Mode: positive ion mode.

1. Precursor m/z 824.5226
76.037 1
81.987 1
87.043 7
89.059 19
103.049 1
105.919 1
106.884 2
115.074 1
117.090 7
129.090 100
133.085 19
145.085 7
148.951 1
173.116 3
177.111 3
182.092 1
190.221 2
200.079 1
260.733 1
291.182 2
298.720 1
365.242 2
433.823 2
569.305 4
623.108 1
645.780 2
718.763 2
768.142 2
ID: Small ions: 145.085 C7H13O3+, 133.085 C6H13O3+, 129.090 C7H13O2+, 117.090 C6H13O2+, 89.059 C4H9O2+, 87.043 C4H7O2+. Commonly read as 133.085 (polyethylene glycol unit), 89.059 (polyethylene glycol unit), though other structures fit. Elutes at 6.7 min.

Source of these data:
Source given for the study: environmental samples
MS platform: LTQ Orbitrap Elite
Sample: setting: river water (Tijuana River); latitude and longitude as deposited: 32.55 N, 117.08 W; method: LC-MS/MS positive mode, LTQ Orbitrap Elite; extract: PPL solid-phase extraction; material: seawater or river water; site: Tijuana River
Project: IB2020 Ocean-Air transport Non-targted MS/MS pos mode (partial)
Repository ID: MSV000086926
